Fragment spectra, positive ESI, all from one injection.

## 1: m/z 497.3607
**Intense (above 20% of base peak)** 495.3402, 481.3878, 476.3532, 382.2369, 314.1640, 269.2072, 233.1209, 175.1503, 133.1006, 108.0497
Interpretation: Tentative composition C32H49O4+. This ion alone may not settle the call. Some main peaks are unassigned, so the spectrum may be mixed. Retention time: 476 s.

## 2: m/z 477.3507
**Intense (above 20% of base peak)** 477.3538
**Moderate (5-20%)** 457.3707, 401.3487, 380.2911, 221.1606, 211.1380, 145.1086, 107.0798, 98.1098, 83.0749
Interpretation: Low-mass fragments fit 107.0798 C3H11N2O2+. Retention time: 502 s.

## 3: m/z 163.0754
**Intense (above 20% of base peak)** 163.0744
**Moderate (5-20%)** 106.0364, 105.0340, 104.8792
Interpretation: Ion C10H11O2+, likely [M+H]+ of C10H10O2; structure open. Retention time: 421 s.

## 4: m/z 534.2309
**Intense (above 20% of base peak)** 534.2370 [precursor], 307.1172 [C16H19O6+], 149.0614 [C9H9O2+]
**Moderate (5-20%)** 532.3716, 531.3675, 352.1485, 351.1551, 351.1279 [C14H23O10+], 308.1234, 150.0659
Interpretation: Ion C27H36NO10+, likely [M+NH4]+ of C27H32O10; structure open. Class: Benzene and substituted derivatives. This scan alone may not settle the call. Retention time: 350 s.
Possible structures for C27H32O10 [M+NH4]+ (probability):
  O=C(CCCC(=O)OCCOCCOC(=O)c1ccccc1)OCCOCCOC(=O)c1ccccc1 (in silico), p=16%
  other, p=84%

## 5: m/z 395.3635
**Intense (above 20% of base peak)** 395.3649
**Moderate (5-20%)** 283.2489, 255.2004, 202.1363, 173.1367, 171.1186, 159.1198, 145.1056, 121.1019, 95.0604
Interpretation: Tentative composition C29H47+. This scan alone may not settle the call. Retention time: 474 s.

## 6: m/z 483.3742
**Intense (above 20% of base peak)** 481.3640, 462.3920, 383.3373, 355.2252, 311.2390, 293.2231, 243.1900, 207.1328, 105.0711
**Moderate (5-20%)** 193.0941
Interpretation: Tentative composition C30H52NaO3+. This ion alone may not settle the call. Retention time: 471 s.

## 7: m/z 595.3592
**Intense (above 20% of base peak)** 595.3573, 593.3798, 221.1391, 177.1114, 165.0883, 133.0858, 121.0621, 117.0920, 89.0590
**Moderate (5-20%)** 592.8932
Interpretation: Low-mass fragments fit 89.0590 C4H9O2+. Possible markers: 89.0590 (polyethylene glycol unit). Retention time: 379 s.

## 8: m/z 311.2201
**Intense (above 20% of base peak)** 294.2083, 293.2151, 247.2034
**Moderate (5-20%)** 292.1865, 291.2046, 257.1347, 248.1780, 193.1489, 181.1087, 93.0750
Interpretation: The ion is C18H31O4+. This scan alone may not settle the call. Some main peaks are unassigned, so the spectrum may be mixed. Retention time: 342 s.

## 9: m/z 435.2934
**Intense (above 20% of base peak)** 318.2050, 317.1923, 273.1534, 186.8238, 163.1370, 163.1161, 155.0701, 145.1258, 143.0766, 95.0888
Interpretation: Tentative composition C22H43O8+. This scan alone may not settle the call. Some main peaks are unassigned, so the spectrum may be mixed. Retention time: 362 s.

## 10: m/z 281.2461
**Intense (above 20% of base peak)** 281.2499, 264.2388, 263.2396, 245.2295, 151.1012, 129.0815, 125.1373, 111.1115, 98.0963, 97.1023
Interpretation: Tentative composition C18H33O2+. Some main peaks are unassigned, so the spectrum may be mixed. Retention time: 441 s.

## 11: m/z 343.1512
**Intense (above 20% of base peak)** 164.0801, 163.0760 [C10H11O2+ from *CC(C)OC(=O)c1ccccc1]
**Moderate (5-20%)** 163.0374 [C9H7O3+], 149.0599 [C9H9O2+ from *C(C)OC(=O)c1ccccc1], 106.0324, 105.0353 [C7H5O+ benzoyl]
**Faint (below 5%)** 283.2953, 215.0624, 204.0919, 197.0141
Interpretation: Likely Di(propylene glycol) dibenzoate, CC(COCC(C)OC(=O)c1ccccc1)OC(=O)c1ccccc1 (C20H22O5, [M+H]+). This scan alone may not settle the call. Retention time: 346 s.
Possible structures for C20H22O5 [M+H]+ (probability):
  Di(propylene glycol) dibenzoate, CC(COCC(C)OC(=O)c1ccccc1)OC(=O)c1ccccc1, p=77%
  2-(2-benzoyloxypropoxy)propyl benzoate, CC(COC(=O)c1ccccc1)OCC(C)OC(=O)c1ccccc1, p=5%
  other, p=18%

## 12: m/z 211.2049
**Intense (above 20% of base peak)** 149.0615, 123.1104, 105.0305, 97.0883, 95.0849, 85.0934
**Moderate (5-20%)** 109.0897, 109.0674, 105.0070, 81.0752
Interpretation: The ion is C14H27O+. This scan alone may not settle the call. Some main peaks are unassigned, so the spectrum may be mixed. Retention time: 419 s.

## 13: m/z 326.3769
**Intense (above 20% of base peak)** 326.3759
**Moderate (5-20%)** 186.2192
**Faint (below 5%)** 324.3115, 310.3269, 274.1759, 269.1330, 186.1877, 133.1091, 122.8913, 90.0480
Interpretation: Tentative composition C22H48N+. Retention time: 412 s.

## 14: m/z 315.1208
**Intense (above 20% of base peak)** 149.0584 [C9H9O2+ from *CCOC(=O)c1ccccc1]
**Moderate (5-20%)** 315.1194 [precursor], 313.3689, 313.3165, 299.2305, 297.2366, 150.0657, 149.0112, 148.9381, 111.1187
Interpretation: Likely Diethylene glycol dibenzoate, O=C(OCCOCCOC(=O)c1ccccc1)c1ccccc1 (C18H18O5, [M+H]+). This scan alone may not settle the call. Retention time: 490 s.
Possible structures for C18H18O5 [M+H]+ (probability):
  Diethylene glycol dibenzoate, O=C(OCCOCCOC(=O)c1ccccc1)c1ccccc1, p=87%
  other, p=13%

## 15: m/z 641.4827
**Intense (above 20% of base peak)** 641.4775 [precursor], 459.2780 [C20H43O11+], 315.2927 [C19H39O3+], 177.1123 [C8H17O4+], 133.0856 [C6H13O3+]
**Moderate (5-20%)** 325.1987, 283.1718 [C19H23O2+], 271.2576, 265.1628 [C12H25O6+], 221.1389 [C10H21O5+]
Interpretation: Ion C33H69O11+, likely [M+H]+ of C33H68O11; structure open. Class: Organooxygen compounds. Retention time: 402 s.
Possible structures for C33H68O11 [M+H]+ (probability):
  C13-Alcohol-10-ethoxylate, CCCCCCCCCCCCCOCCOCCOCCOCCOCCOCCOCCOCCOCCOCCO, p=17%
  CC(C)CCCCCCCCCCOCCOCCOCCOCCOCCOCCOCCOCCOCCOCCO, p=5%
  other, p=78%

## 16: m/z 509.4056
**Intense (above 20% of base peak)** 509.4047 [precursor], 328.2084, 327.2040 [C14H31O8+], 271.2572, 221.1407, 183.2092 [C13H27+], 177.1108, 133.0868, 89.0581
**Moderate (5-20%)** 265.1605
Interpretation: Tentative composition C27H57O8+. This scan alone may not settle the call. Retention time: 396 s.
Possible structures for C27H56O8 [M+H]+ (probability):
  CCCCCCCCCCCCCOCCOCCOCCOCCOCCOCCOCCO, p=4%
  CCCCCCCOCCOCCOCCOCCOCCOCCOCCOCCCCCC, p=3%
  CCCCCCCCOCCOCCOCCOCCOCCOCCOCCOCCCCC, p=3%
  CCCCCCCCCCCCC(COCCOCCOCCOCCOCCOCCO)OC, p=3%
  CCCCCCCCC(CCCC)OCCOCCOCCOCCOCCOCCOCCO, p=3%
  other, p=84%

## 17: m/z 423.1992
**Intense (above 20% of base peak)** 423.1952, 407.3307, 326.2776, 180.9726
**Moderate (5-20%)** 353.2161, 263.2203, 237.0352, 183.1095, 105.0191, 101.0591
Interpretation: Tentative composition C20H32NaO8+. This ion alone may not settle the call. Retention time: 380 s.

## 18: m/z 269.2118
**Intense (above 20% of base peak)** 269.2097 [precursor], 251.2001 [C16H27O2+ (loss of H2O)], 223.1997, 155.1062 [C9H15O2+]
**Moderate (5-20%)** 223.1770, 207.1849, 156.1031, 149.1168 [C7H17O3+], 142.1295, 109.0841
Interpretation: Tentative composition C16H29O3+. Retention time: 344 s.

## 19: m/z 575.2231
**Intense (above 20% of base peak)** 338.1087, 337.1063, 261.1096
**Moderate (5-20%)** 573.3688, 572.4400, 366.1390, 365.1343 [C20H22NaO5+], 337.0003, 89.0539
**Faint (below 5%)** 339.1037 [C14H20NaO8+]
Interpretation: Tentative composition C31H36NaO9+. Retention time: 344 s.

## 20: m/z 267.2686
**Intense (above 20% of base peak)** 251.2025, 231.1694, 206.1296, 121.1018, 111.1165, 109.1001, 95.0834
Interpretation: Tentative composition C18H35O+. This scan alone may not settle the call. Retention time: 492 s.

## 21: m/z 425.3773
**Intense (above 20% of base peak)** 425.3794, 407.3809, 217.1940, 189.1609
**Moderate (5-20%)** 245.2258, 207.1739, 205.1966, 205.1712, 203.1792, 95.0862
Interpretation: Tentative composition C30H49O+. Retention time: 491 s.

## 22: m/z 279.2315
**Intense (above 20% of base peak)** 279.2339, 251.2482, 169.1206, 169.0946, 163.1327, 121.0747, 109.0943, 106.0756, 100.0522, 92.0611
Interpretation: Tentative composition C18H31O2+. This scan alone may not settle the call. Some main peaks are unassigned, so the spectrum may be mixed. Retention time: 382 s.

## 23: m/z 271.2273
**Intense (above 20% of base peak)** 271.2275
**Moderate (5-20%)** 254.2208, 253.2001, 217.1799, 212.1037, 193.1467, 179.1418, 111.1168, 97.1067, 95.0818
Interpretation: Tentative composition C16H31O3+. This scan alone may not settle the call. Retention time: 355 s.

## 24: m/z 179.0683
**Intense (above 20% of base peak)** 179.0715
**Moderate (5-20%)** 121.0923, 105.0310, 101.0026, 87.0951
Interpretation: Tentative composition C10H11O3+. May be an in-source fragment. Retention time: 322 s.

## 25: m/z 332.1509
**Intense (above 20% of base peak)** 165.0518, 149.0590 [C9H9O2+]
**Moderate (5-20%)** 315.1219 [C18H19O5+ (loss of NH3)], 150.0640, 149.0215, 105.0328 [C7H5O+]
Interpretation: Tentative composition C18H22NO5+. This scan alone may not settle the call. Retention time: 337 s.

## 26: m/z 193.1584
**Intense (above 20% of base peak)** 193.1586 [precursor], 175.1519, 135.1159 [C10H15+ (loss of C3H6O)], 133.1066, 109.0994, 107.0502 [C7H7O+ (loss of C6H14)], 100.0855, 99.0800 [C6H11O+ (loss of C7H10)], 94.0760, 93.0708 [C7H9+]
Interpretation: Ion C13H21O+, likely [M+H]+ of C13H20O; structure open. Retention time: 348 s.
Possible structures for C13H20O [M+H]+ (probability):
  Ionone, CC(=O)C=CC1C(C)=CCCC1(C)C, p=32%
  beta-ionone, CC(=O)C=CC1=C(C)CCCC1(C)C, p=16%
  gamma-ionone, C=C1CCCC(C)(C)C1C=CC(C)=O, p=6%
  CC=CC=C1C2(C)CCC(O2)C1(C)C, p=3%
  other, p=43%

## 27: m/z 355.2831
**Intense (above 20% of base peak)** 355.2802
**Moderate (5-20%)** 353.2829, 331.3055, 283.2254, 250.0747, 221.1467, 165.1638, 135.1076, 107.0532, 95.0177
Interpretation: Tentative composition C21H39O4+. This scan alone may not settle the call. Retention time: 446 s.

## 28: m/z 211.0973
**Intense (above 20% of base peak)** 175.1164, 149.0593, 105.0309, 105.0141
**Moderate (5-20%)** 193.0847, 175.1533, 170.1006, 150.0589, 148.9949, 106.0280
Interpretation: The ion is C11H15O4+. This scan alone may not settle the call. Some main peaks are unassigned, so the spectrum may be mixed. Retention time: 386 s.

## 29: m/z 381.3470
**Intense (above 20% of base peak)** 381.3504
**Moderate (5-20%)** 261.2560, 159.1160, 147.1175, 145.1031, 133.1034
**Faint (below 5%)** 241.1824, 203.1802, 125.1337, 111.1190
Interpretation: Tentative composition C28H45+. This scan alone may not settle the call. Retention time: 490 s.

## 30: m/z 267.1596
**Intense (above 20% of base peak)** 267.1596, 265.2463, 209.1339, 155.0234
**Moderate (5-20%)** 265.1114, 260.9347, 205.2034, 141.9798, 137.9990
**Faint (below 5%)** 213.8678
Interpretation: Tentative composition C15H23O4+. This scan alone may not settle the call. Retention time: 479 s.

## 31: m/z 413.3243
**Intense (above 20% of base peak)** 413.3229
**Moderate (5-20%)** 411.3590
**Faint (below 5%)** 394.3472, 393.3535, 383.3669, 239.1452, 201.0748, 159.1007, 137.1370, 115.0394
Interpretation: Tentative composition C24H45O5+. This scan alone may not settle the call. Retention time: 429 s.

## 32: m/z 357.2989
**Intense (above 20% of base peak)** 357.3020 [precursor], 355.2823, 339.2925 [C21H39O3+ (loss of H2O)], 266.2531, 265.2533 [C18H33O+ (loss of C3H8O3)]
**Moderate (5-20%)** 340.2654, 283.2607 [C18H35O2+ (loss of C3H6O2)], 265.2036, 165.1646 [C12H21+], 95.0867 [C7H11+]
Interpretation: The ion is C21H41O4+. Retention time: 436 s.

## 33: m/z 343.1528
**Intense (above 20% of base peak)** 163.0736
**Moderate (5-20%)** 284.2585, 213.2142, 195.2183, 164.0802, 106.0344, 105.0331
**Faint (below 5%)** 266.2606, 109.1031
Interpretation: Tentative composition C20H23O5+. This scan alone may not settle the call. Some main peaks are unassigned, so the spectrum may be mixed. Retention time: 482 s.

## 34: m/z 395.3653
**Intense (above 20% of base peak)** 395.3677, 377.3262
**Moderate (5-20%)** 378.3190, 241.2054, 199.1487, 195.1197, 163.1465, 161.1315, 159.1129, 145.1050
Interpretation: Tentative composition C29H47+. This scan alone may not settle the call. Retention time: 422 s.

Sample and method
Source: Homo sapiens
Acquired on: maXis
Study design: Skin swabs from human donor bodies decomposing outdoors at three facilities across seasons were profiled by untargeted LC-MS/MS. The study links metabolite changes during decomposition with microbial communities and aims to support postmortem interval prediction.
This injection: treatment: decomposition of donor body outdoors; clinical group: deceased; extract: 80% methanol; method: reverse phase C18, positive ESI, maXis II; material: skin swab
Project: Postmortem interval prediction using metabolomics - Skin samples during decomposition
